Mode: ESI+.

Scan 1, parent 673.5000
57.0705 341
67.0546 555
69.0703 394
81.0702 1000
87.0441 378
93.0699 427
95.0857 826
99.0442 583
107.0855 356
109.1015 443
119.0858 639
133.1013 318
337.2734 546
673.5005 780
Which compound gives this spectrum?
Ion formula probably C39H70NaO7+. RT 6.0 min.
Peaks:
673.5005: C39H70NaO7+ (precursor)
119.0858: C9H11+
109.1015: C8H13+
107.0855: C8H11+
99.0442: C5H7O2+
95.0857: C7H11+
93.0699: C7H9+
87.0441: C4H7O2+
81.0702: C6H9+
69.0703: C5H9+
67.0546: C5H7+
57.0705: C4H9+

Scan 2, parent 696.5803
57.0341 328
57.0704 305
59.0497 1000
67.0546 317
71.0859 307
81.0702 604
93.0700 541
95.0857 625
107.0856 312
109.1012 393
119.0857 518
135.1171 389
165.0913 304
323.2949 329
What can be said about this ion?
Tentative formulas, best first: C41H78NO7+ (100% of fragment height). By mass alone: 135.1171 C10H15+, 119.0857 C9H11+, 109.1012 C8H13+, 107.0856 C8H11+, 95.0857 C7H11+, 93.0700 C7H9+, 81.0702 C6H9+, 71.0859 C5H11+, 67.0546 C5H7+, 59.0497 C3H7O+, 57.0704 C4H9+, 57.0341 C3H5O+. RT 6.0 min.

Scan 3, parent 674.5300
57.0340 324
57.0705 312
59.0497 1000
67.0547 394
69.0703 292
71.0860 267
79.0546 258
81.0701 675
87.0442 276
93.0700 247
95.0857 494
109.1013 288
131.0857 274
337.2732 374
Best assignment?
By mass alone: 131.0857 C10H11+, 109.1013 C8H13+, 95.0857 C7H11+, 93.0700 C7H9+, 87.0442 C4H7O2+, 81.0701 C6H9+, 79.0546 C6H7+, 71.0860 C5H11+, 69.0703 C5H9+, 67.0547 C5H7+, 59.0497 C3H7O+, 57.0705 C4H9+, 57.0340 C3H5O+. RT 6.0 min.

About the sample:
Sample origin: Homo sapiens
Instrument: Q Exactive
Study design: Untargeted metabolomics of samples from infants, covering stool, oral, arm skin swabs and colostrum collected over the first days to two weeks of life. The design allows comparison of body sites and of collection days, with solvent blanks and standard mixes as controls.
Extract: ethanol-water (9:1)
Material: feces
Time: day 6
Method: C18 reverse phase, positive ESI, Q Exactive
